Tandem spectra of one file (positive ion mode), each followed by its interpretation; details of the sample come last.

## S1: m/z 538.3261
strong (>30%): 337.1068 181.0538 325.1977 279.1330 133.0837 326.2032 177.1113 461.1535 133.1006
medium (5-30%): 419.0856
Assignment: Fragments with one fitting formula: 133.1006 C10H13+. It comes off at 4.1 min.

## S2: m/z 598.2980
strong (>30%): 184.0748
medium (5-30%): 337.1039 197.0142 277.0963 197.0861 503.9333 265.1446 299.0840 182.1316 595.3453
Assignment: No confident match or formula. It comes off at 4.5 min.

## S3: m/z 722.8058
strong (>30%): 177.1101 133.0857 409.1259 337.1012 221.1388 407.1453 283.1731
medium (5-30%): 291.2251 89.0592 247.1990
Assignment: Fragments with one fitting formula: 133.0857 C6H13O3+, 89.0592 C4H9O2+. It comes off at 6.8 min.

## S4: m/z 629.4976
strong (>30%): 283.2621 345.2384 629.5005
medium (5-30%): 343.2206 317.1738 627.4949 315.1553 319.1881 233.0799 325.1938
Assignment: Not annotated. It comes off at 12.3 min.

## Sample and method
Organism: Homo sapiens
Acquired on: maXis
Study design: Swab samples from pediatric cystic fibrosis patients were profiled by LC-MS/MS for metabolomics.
Method: maXis LC-MS/MS
Clinical group: pediatric cystic fibrosis
Study: Pediatric CF samples
Repository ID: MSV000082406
